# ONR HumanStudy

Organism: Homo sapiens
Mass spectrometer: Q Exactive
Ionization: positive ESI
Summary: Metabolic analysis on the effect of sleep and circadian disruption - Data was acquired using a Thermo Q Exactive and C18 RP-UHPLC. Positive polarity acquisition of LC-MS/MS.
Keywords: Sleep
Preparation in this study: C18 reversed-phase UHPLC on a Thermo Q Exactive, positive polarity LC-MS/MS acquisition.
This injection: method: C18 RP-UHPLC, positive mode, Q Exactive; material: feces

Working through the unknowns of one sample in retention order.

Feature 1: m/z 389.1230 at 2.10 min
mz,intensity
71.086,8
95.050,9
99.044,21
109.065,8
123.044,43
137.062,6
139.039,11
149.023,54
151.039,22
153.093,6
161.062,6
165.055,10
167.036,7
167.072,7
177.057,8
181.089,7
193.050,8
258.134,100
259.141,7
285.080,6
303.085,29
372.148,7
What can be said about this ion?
By mass alone: 95.050 C6H7O+, 71.086 C5H11+.

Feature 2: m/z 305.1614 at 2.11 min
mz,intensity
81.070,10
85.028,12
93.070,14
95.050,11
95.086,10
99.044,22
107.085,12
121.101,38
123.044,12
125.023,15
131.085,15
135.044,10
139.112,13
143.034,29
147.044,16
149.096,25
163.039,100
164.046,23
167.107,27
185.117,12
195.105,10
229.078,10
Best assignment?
By mass alone: 131.085 C10H11+, 107.085 C8H11+, 95.086 C7H11+, 95.050 C6H7O+, 93.070 C7H9+, 85.028 C4H5O2+, 81.070 C6H9+.

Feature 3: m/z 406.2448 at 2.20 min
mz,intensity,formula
71.050,16,C4H7O+
85.028,22,C4H5O2+
93.070,16,C7H9+
95.049,27,C6H7O+
95.085,22,C7H11+
99.044,24,C5H7O2+
99.081,16,C6H11O+
107.086,15,C8H11+
109.066,16,C7H9O+
121.102,17,
133.101,100,
135.082,19,
137.059,19,C8H9O2+
151.041,19,
151.112,27,C10H15O+
161.134,16,
163.150,16,
167.070,26,C9H11O3+
173.132,49,C13H17+
181.050,27,C9H9O4+
191.143,81,C13H19O+
209.153,48,C13H21O2+
What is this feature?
Tentatively CC(=O)CCC1=C(C)C(OC2OC(CO)C(O)C(O)C2O)C(O)CC1(C)C or a related isomer (C19H32O8, [M+NH4]+).

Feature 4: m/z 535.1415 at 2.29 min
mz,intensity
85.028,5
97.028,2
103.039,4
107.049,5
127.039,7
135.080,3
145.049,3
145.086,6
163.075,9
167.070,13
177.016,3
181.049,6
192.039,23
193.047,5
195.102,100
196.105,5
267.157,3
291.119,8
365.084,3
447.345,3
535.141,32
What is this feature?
Candidate ion formulas, none certain: C23H28NaO13+, score 0.18.

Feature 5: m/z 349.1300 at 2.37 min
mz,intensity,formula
71.049,9,C4H7O+
95.049,11,C6H7O+
95.085,9,C7H11+
99.044,24,C5H7O2+
109.065,12,C7H9O+
123.080,10,
125.060,13,C7H9O2+
125.096,10,
137.060,17,C8H9O2+
151.039,100,C8H7O3+
151.077,9,
152.042,11,
179.070,20,C10H11O3+
181.049,24,C9H9O4+
191.107,9,C12H15O2+
207.065,94,C11H11O4+
208.068,13,
209.117,41,C12H17O3+
210.121,11,
295.195,11,
333.172,8,
349.127,9,precursor
What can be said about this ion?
Tentative composition C18H21O7+. This ion alone may not settle the call.

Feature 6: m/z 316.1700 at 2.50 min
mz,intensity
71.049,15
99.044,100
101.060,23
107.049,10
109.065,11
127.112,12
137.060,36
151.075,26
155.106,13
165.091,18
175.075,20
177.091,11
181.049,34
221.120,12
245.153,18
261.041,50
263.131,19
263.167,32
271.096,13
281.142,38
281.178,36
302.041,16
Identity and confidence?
Reads as calcium adduct ion (CaC18H28O2+).

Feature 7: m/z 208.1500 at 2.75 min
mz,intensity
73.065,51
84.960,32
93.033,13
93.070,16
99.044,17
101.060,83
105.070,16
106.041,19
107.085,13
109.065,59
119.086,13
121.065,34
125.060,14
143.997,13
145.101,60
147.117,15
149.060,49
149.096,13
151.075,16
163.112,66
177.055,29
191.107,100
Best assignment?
Not annotated.

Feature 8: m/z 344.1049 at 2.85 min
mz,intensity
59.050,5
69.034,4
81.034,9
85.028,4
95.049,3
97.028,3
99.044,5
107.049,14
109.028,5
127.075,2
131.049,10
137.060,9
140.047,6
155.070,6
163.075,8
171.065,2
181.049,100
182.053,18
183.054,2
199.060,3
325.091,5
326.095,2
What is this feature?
Tentative composition C15H19O9+. The selected precursor is its M+1 isotope peak.

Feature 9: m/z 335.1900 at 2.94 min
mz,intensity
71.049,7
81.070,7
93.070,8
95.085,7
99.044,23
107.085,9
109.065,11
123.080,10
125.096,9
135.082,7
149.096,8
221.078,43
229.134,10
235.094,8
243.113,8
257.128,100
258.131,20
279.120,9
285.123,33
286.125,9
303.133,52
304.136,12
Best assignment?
By mass alone: 107.085 C8H11+, 95.085 C7H11+, 93.070 C7H9+, 81.070 C6H9+.

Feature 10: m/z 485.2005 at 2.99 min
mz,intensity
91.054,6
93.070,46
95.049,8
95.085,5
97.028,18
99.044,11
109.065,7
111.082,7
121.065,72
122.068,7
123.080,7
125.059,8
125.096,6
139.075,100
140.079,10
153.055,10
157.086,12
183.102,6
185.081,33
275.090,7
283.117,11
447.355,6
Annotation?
Candidate ion formulas, none certain: C23H33O11+, score 0.40. By mass alone: 111.082 C7H11O+, 95.085 C7H11+, 93.070 C7H9+, 91.054 C7H7+.

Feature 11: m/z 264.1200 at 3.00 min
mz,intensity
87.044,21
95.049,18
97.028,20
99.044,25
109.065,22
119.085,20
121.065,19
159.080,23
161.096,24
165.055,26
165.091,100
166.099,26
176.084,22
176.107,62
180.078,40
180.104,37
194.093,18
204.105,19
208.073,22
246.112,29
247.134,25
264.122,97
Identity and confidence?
Candidate ion formulas, none certain: C12H19NNaO4+, score 0.10. By mass alone: 119.085 C9H11+, 87.044 C4H7O2+.

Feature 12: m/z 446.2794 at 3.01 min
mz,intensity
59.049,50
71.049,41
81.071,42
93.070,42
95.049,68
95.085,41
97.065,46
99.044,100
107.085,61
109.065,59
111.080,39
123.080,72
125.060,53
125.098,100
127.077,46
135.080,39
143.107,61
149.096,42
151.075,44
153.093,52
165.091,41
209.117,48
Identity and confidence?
By mass alone: 107.085 C8H11+, 95.085 C7H11+, 93.070 C7H9+, 81.071 C6H9+, 59.049 C3H7O+.

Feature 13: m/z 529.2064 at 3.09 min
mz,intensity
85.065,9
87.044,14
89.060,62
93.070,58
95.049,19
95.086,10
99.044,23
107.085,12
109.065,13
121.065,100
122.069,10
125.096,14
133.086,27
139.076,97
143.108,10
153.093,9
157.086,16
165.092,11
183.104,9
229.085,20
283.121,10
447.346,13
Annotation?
By mass alone: 107.085 C8H11+, 95.086 C7H11+, 93.070 C7H9+, 89.060 C4H9O2+, 87.044 C4H7O2+, 85.065 C5H9O+.

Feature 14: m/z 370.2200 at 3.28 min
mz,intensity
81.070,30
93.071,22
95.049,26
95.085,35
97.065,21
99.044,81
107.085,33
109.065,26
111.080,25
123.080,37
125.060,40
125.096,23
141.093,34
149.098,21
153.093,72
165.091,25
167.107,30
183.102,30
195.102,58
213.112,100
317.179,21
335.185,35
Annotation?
By mass alone: 107.085 C8H11+, 95.085 C7H11+, 93.071 C7H9+, 81.070 C6H9+.

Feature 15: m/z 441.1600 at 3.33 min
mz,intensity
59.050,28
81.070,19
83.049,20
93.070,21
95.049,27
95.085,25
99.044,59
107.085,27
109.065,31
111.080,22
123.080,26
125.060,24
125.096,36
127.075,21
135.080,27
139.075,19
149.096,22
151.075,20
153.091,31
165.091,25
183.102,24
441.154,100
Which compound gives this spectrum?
Candidate ion formulas, none certain: C17H29O13+, score 0.60. Assuming C17H29O13+: fragments: 183.102 C10H15O3+, 165.091 C10H13O2+, 151.075 C9H11O2+, 139.075 C8H11O2+, 127.075 C7H11O2+, 125.060 C7H9O2+, 111.080 C7H11O+, 109.065 C7H9O+, 107.085 C8H11+, 99.044 C5H7O2+, 95.085 C7H11+, 95.049 C6H7O+, 93.070 C7H9+, 83.049 C5H7O+, 81.070 C6H9+, 59.050 C3H7O+.

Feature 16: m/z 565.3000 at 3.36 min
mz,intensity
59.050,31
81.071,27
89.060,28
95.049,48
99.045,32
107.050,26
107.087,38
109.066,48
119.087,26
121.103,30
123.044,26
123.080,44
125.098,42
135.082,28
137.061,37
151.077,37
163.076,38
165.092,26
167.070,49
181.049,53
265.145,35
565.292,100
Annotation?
By mass alone: 119.087 C9H11+, 107.087 C8H11+, 107.050 C7H7O+, 99.045 C5H7O2+, 89.060 C4H9O2+, 81.071 C6H9+, 59.050 C3H7O+.

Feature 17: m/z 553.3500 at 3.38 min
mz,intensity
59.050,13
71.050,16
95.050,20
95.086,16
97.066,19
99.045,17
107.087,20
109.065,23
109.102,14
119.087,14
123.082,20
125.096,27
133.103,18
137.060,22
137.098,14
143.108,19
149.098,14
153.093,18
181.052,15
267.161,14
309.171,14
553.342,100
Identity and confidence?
By mass alone: 109.102 C8H13+, 107.087 C8H11+, 99.045 C5H7O2+, 97.066 C6H9O+, 95.086 C7H11+, 95.050 C6H7O+, 71.050 C4H7O+, 59.050 C3H7O+.

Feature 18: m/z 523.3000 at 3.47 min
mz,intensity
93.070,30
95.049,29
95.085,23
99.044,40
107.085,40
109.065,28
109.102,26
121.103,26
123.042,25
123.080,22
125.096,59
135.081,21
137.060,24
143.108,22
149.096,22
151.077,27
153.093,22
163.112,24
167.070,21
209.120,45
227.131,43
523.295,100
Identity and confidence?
By mass alone: 109.102 C8H13+, 107.085 C8H11+, 95.085 C7H11+, 93.070 C7H9+.

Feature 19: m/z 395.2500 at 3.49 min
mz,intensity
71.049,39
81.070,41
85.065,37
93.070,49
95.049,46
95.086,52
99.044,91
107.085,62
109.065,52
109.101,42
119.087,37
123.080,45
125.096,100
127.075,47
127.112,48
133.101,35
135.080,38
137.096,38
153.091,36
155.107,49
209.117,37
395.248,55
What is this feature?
By mass alone: 109.101 C8H13+, 107.085 C8H11+, 95.086 C7H11+, 93.070 C7H9+, 81.070 C6H9+.

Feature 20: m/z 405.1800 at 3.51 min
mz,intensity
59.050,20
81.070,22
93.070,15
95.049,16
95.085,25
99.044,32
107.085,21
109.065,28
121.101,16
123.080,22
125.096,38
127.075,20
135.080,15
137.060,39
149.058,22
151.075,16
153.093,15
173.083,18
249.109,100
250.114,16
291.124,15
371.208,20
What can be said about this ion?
By mass alone: 107.085 C8H11+, 95.085 C7H11+, 93.070 C7H9+, 81.070 C6H9+, 59.050 C3H7O+.

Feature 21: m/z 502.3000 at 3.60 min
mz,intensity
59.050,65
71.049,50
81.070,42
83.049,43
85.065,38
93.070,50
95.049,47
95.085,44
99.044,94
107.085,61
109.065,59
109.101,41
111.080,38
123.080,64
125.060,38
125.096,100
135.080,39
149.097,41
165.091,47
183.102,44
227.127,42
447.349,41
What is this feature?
Candidate ion formulas, none certain: C25H44NO9+, score 0.44. By mass alone: 109.101 C8H13+, 107.085 C8H11+, 95.085 C7H11+, 93.070 C7H9+, 81.070 C6H9+, 59.050 C3H7O+.

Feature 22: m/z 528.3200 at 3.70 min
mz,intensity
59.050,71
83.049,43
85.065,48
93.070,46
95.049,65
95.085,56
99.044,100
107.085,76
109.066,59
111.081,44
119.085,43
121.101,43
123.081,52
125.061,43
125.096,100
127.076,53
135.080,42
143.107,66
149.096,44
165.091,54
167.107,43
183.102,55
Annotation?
By mass alone: 119.085 C9H11+, 109.066 C7H9O+, 107.085 C8H11+, 95.085 C7H11+, 93.070 C7H9+, 59.050 C3H7O+.
